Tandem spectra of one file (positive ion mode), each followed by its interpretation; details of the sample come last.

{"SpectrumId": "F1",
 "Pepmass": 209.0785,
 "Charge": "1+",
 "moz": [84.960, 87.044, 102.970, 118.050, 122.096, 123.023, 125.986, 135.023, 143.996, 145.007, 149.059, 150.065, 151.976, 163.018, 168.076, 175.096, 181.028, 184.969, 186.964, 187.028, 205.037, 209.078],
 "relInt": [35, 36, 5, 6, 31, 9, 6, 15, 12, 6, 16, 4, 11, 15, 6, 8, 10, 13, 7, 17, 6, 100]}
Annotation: The ion is C9H14NaO4+. Another ion of the same compound would help confirm this. Retention time: 0.8 min.

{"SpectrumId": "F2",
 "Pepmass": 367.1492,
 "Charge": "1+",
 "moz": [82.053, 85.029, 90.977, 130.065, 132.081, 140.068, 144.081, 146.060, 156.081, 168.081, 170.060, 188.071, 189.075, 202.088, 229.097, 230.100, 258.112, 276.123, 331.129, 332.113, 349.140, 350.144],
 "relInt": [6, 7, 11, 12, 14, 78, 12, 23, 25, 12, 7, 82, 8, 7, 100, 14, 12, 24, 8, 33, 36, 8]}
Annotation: [M+H]+ of C17H22N2O7; probably 1-beta-D-Glucopyranosyl-L-tryptophan, NC(Cc1cn(C2OC(CO)C(O)C(O)C2O)c2ccccc12)C(=O)O or a near isomer. (p = 0.83). Retention time: 0.9 min.
Chance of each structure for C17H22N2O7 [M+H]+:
- Tryptophan 2-C-mannoside, NC(Cc1c(C2OC(CO)C(O)C(O)C2O)[nH]c2ccccc12)C(=O)O (30%)
- 1-beta-D-Glucopyranosyl-L-tryptophan, NC(Cc1cn(C2OC(CO)C(O)C(O)C2O)c2ccccc12)C(=O)O (22%)
- O=C(O)C1Cc2c([nH]c3ccccc23)C(C(O)C(O)C(O)C(O)CO)N1 (3%)
- something else (45%)
Fragment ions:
- 349.140: C17H21N2O6+ (loss of H2O)
- 332.113: C17H18NO6+ (loss of H2O + NH3)
- 331.129: C17H19N2O5+ (loss of 2 H2O)
- 276.123: C15H18NO4+ (loss of C2H5NO3)
- 258.112: C15H16NO3+ (loss of C2H7NO4)
- 229.097: C13H13N2O2+ (loss of C4H10O5)
- 188.071: C11H10NO2+ (loss of C6H13NO5)
- 170.060: C11H8NO+ (loss of C6H15NO6)
- 168.081: C12H10N+ (loss of C5H13NO7)
- 156.081: C11H10N+
- 146.060: C9H8NO+
- 144.081: C10H10N+
- 132.081: C9H10N+
- 130.065: C9H8N+
- 85.029: C4H5O2+

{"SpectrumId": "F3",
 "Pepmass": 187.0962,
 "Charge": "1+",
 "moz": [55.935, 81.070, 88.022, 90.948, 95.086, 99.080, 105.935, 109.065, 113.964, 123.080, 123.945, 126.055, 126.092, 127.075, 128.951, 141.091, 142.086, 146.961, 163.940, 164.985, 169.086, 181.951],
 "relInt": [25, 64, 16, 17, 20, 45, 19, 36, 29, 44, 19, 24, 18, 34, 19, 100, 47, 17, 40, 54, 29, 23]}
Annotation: The ion is C9H15O4+. This scan alone may not settle the call. (p = 0.97). Retention time: 0.8 min.
Fragment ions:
- 169.086: C9H13O3+ (loss of H2O)
- 141.091: C8H13O2+ (loss of CH2O2)
- 127.075: C7H11O2+ (loss of C2H4O2)
- 123.080: C8H11O+ (loss of CH2O2 + H2O)
- 109.065: C7H9O+ (loss of C2H6O3)
- 99.080: C6H11O+ (loss of C3H4O3)
- 95.086: C7H11+ (loss of C2H4O4)
- 81.070: C6H9+ (loss of C3H6O4)

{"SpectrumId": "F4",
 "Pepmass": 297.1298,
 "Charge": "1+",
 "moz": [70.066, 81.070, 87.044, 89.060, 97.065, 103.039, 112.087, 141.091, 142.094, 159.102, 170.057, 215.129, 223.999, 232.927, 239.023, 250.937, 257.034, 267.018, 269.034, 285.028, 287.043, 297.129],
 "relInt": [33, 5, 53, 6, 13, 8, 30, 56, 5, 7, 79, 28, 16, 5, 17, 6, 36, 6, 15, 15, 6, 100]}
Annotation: Small ions: 103.039 C4H7O3+, 89.060 C4H9O2+, 87.044 C4H7O2+, 81.070 C6H9+, 70.066 C4H8N+. No confident formula. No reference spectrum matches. Retention time: 0.9 min.

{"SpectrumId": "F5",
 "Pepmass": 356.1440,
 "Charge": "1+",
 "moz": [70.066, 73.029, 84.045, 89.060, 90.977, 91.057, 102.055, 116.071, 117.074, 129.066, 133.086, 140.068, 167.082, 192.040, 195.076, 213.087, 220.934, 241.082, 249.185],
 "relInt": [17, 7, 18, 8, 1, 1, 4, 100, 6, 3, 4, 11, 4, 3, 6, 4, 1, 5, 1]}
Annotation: C15H22N3O7+; most likely C15H21N3O7 as [M+H]+. No structure assigned. (p = 0.71). Retention time: 0.7 min.
Chance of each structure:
- Glu-Glu-Pro, NC(CCC(=O)O)C(=O)NC(CCC(=O)O)C(=O)N1CCCC1C(=O)O as [M+H-H2O]+ (18%)
- O=C(O)CCC(NC(=O)C1CCC(=O)N1)C(=O)N1CCCC1C(=O)O as [M+H]+ (in silico) (13%)
- something else (69%)
Fragment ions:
- 241.082: C10H13N2O5+ (loss of C5H9NO2)
- 195.076: C9H11N2O3+ (loss of C6H11NO4)
- 116.071: C5H10NO2+
- 89.060: C4H9O2+
- 84.045: C4H6NO+
- 73.029: C3H5O2+
- 70.066: C4H8N+

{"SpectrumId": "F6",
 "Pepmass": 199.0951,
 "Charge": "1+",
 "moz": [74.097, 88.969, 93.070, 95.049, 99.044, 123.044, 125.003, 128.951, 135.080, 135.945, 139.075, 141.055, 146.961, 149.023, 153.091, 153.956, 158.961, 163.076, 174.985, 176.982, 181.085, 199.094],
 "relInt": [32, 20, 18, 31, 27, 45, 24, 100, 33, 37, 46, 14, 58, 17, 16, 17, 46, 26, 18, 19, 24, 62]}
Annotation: Mass differences fit H2O to 181.085, C2H4O2 to 139.075. Small ions: 93.070 C7H9+. No confident formula. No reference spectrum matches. Retention time: 0.8 min.

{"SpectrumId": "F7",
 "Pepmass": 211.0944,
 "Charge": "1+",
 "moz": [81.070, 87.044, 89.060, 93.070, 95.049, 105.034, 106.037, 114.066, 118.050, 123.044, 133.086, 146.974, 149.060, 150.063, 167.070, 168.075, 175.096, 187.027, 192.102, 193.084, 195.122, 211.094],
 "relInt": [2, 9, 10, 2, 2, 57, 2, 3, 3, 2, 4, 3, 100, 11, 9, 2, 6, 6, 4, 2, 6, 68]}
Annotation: Tentative composition C9H16NaO4+. Another ion of the same compound would help confirm this. Retention time: 0.7 min.

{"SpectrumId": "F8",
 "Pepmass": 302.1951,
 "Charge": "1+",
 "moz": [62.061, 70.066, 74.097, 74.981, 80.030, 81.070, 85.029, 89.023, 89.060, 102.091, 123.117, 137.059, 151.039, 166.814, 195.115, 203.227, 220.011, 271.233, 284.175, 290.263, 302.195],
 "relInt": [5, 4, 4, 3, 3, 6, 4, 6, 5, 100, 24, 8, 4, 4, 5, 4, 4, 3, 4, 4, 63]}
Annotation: [M+H]+ of C15H27NO5; best candidate, uncertain: CC1(C)CC(OC(=O)CCC(=O)O)CC(C)(C)N1CCO. (p = 0.61). Retention time: 0.9 min.
Chance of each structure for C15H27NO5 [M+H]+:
- CC1(C)CC(OC(=O)CCC(=O)O)CC(C)(C)N1CCO (61%)
- CC1(C)CC(O)CC(C)(C)N1CCOC(=O)CCC(=O)O (5%)
- CCON1C(C)(C)CC(OC(=O)CCC(=O)O)CC1(C)C (4%)
- CC(O)N1C(C)(C)CC(OC(=O)CCC(=O)O)CC1(C)C (3%)
- something else (27%)
Fragment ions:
- 302.195: C15H28NO5+ (precursor)
- 151.039: C8H7O3+ (loss of C7H21NO2)
- 137.059: C8H9O2+ (loss of C7H19NO3)
- 123.117: C9H15+ (loss of C6H13NO5)
- 102.091: C5H12NO+
- 89.060: C4H9O2+
- 89.023: C3H5O3+
- 85.029: C4H5O2+
- 81.070: C6H9+
- 74.097: C4H12N+
- 62.061: C2H8NO+

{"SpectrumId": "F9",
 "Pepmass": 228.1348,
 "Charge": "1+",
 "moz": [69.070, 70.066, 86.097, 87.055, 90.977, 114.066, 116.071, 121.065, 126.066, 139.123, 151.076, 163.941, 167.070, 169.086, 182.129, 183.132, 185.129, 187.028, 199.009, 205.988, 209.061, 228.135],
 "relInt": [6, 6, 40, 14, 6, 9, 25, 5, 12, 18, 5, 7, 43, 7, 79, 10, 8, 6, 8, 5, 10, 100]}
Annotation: C10H18N3O3+; most likely C10H17N3O3 as [M+H]+. No structure assigned. Class: Carboxylic acids and derivatives. (p = 0.86). Retention time: 0.8 min.
Fragment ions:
- 228.135: C10H18N3O3+ (precursor)
- 185.129: C9H17N2O2+ (loss of HNCO)
- 182.129: C9H16N3O+ (loss of CH2O2)
- 169.086: C9H13O3+ (loss of CH5N3)
- 167.070: C9H11O3+ (loss of CH7N3)
- 151.076: C9H11O2+ (loss of CH7N3O)
- 139.123: C8H15N2+ (loss of C2H3NO3)
- 126.066: C5H8N3O+ (loss of C5H10O2)
- 121.065: C8H9O+ (loss of C2H9N3O2)
- 116.071: C5H10NO2+ (loss of C5H8N2O)
- 114.066: C4H8N3O+ (loss of C6H10O2)
- 87.055: C3H7N2O+ (loss of C7H11NO2)
- 86.097: C5H12N+ (loss of C5H6N2O3)
- 70.066: C4H8N+ (loss of C6H10N2O3)
- 69.070: C5H9+ (loss of C5H9N3O3)

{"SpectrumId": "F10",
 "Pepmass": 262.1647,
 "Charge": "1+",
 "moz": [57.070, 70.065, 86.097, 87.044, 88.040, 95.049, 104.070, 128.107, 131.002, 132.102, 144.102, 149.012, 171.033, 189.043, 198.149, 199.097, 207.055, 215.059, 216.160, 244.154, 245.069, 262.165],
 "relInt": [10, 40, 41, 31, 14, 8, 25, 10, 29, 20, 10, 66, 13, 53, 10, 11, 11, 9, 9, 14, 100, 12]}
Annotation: Tentative composition C12H24NO5+. Retention time: 0.8 min.

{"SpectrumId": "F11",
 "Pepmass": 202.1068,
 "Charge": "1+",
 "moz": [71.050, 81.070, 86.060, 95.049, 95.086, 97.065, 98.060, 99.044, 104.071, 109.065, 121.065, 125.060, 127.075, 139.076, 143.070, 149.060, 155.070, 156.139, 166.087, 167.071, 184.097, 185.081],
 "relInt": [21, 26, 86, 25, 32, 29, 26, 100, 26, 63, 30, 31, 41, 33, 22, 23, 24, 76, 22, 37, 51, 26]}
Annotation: [M+H]+ of C9H15NO4; best candidate, uncertain: 4-(4-oxopentanoylamino)butanoic acid, CC(=O)CCC(=O)NCCCC(=O)O. (p = 0.59). Retention time: 0.7 min.
Chance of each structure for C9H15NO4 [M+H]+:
- 4-(4-oxopentanoylamino)butanoic acid, CC(=O)CCC(=O)NCCCC(=O)O (59%)
- something else (41%)
Fragment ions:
- 185.081: C9H13O4+ (loss of NH3)
- 184.097: C9H14NO3+ (loss of H2O)
- 167.071: C9H11O3+ (loss of H2O + NH3)
- 166.087: C9H12NO2+ (loss of 2 H2O)
- 155.070: C8H11O3+ (loss of CH5NO)
- 149.060: C9H9O2+ (loss of 2 H2O + NH3)
- 143.070: C7H11O3+ (loss of C2H5NO)
- 139.076: C8H11O2+ (loss of CH5NO2)
- 127.075: C7H11O2+ (loss of C2H5NO2)
- 125.060: C7H9O2+ (loss of C2H7NO2)
- 121.065: C8H9O+ (loss of CH7NO3)
- 109.065: C7H9O+ (loss of C2H7NO3)
- 104.071: C4H10NO2+ (loss of C5H6O2)
- 99.044: C5H7O2+ (loss of C4H9NO2)
- 98.060: C5H8NO+ (loss of C4H8O3)
- 97.065: C6H9O+ (loss of C3H7NO3)
- 95.086: C7H11+ (loss of C2H5NO4)
- 95.049: C6H7O+ (loss of C3H9NO3)
- 86.060: C4H8NO+ (loss of C5H8O3)
- 81.070: C6H9+ (loss of C3H7NO4)
- 71.050: C4H7O+ (loss of C5H9NO3)

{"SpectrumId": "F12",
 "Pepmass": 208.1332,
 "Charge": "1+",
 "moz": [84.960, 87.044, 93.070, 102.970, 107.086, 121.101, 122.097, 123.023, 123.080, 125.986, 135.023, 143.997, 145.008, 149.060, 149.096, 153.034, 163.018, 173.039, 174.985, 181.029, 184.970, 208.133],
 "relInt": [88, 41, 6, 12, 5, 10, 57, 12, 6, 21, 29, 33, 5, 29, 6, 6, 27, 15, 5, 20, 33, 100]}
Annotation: Tentative composition C12H18NO2+. Some main peaks are unassigned, so the spectrum may be mixed. Retention time: 0.7 min.

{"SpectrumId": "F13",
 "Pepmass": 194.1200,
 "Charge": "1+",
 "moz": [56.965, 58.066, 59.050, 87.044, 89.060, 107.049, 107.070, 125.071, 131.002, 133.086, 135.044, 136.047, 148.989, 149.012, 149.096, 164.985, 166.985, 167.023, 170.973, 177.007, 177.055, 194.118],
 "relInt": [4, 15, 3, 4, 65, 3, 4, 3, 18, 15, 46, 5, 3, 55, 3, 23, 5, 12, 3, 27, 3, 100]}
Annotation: C11H16NO2+; most likely C11H15NO2 as [M+H]+. No structure assigned. Retention time: 0.9 min.

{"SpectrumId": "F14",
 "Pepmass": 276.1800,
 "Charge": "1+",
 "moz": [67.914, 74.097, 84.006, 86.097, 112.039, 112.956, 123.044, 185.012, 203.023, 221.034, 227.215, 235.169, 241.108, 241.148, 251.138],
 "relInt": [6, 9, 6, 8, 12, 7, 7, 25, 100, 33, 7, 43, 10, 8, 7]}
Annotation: Tentative composition C13H26NO5+. This scan alone may not settle the call. Some main peaks are unassigned, so the spectrum may be mixed. Retention time: 0.8 min.

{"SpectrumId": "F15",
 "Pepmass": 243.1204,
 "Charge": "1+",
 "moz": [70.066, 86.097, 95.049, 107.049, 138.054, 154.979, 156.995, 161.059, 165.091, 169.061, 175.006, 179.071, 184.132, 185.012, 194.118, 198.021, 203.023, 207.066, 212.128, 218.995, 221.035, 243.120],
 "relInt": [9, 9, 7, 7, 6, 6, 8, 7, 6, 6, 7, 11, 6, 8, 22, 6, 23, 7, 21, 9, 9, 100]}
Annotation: Small ions: 86.097 C5H12N+, 70.066 C4H8N+. No confident formula. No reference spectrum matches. Retention time: 0.9 min.

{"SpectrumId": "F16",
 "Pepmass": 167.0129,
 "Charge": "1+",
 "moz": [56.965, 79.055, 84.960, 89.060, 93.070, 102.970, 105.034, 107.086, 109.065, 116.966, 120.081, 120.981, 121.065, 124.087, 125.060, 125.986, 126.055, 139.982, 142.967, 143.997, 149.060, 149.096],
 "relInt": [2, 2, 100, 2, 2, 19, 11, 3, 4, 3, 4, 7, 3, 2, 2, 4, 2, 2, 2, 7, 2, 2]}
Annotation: Reads as inorganic or metal-containing ion. (p = 0.80). Retention time: 0.8 min.

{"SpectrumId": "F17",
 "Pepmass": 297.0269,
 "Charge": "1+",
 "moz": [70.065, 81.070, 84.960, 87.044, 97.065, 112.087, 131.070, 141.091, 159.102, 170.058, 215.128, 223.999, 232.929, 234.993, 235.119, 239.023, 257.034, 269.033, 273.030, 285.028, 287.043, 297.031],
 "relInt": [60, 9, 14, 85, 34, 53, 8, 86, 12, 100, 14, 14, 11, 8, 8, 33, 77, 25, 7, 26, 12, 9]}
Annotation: Mass differences fit CO to 269.033. Small ions: 87.044 C4H7O2+, 81.070 C6H9+, 70.065 C4H8N+. No confident formula. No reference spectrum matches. Retention time: 0.9 min.

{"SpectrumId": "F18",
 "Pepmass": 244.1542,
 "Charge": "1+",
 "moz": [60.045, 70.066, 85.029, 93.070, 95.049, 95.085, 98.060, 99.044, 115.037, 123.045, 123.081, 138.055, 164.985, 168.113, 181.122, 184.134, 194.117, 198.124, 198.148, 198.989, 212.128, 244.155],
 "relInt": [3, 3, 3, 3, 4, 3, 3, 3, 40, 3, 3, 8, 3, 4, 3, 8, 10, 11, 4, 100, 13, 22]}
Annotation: Tentative composition C12H22NO4+. This scan alone may not settle the call. Some main peaks are unassigned, so the spectrum may be mixed. Retention time: 0.8 min.

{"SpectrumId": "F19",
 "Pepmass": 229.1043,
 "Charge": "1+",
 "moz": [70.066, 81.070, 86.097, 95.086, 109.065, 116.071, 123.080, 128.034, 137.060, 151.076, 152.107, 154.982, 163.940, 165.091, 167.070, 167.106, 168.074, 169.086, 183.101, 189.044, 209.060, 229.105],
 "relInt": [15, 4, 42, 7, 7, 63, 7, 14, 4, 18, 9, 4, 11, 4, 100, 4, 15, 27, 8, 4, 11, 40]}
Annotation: Small ions: 86.097 C5H12N+. No confident formula. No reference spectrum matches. Retention time: 0.9 min.

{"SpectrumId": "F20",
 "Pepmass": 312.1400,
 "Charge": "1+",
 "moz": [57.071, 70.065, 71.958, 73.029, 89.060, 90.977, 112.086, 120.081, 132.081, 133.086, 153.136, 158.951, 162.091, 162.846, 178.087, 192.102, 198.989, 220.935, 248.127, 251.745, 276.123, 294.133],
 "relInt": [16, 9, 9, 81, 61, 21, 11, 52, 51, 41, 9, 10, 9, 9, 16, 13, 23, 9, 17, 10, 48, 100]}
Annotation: Small ions: 132.081 C9H10N+, 120.081 C8H10N+, 89.060 C4H9O2+, 73.029 C3H5O2+, 70.065 C4H8N+, 57.071 C4H9+. Candidate ion formulas, none certain: C13H23NNaO6+ (score 0.30, explains 72%). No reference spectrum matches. Retention time: 0.9 min.

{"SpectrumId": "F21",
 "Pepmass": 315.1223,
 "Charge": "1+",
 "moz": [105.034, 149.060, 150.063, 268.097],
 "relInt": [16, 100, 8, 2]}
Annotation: [M+H]+ of C18H18O5, probably Diethylene glycol dibenzoate, O=C(OCCOCCOC(=O)c1ccccc1)c1ccccc1. (p = 0.84). Retention time: 0.8 min.
Chance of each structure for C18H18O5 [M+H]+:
- Diethylene glycol dibenzoate, O=C(OCCOCCOC(=O)c1ccccc1)c1ccccc1 (84%)
- something else (16%)
Fragment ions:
- 149.060: C9H9O2+ (*CCOC(=O)c1ccccc1)
- 105.034: C7H5O+ benzoyl

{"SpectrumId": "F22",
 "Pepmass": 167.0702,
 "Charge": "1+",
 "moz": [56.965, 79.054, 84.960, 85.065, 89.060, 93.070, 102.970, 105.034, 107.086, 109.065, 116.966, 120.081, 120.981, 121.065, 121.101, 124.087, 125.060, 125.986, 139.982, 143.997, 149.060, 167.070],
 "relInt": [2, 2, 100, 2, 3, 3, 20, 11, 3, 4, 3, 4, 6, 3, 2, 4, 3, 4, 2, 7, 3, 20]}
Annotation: The ion is C9H11O3+. Some main peaks are unassigned, so the spectrum may be mixed. Retention time: 0.8 min.

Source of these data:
Source: Homo sapiens
MS platform: Q Exactive
Study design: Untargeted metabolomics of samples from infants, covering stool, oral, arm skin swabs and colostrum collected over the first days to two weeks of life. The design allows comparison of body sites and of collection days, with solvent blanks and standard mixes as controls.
Extract: ethanol-water (9:1)
Material: feces
Time: day 3
Method: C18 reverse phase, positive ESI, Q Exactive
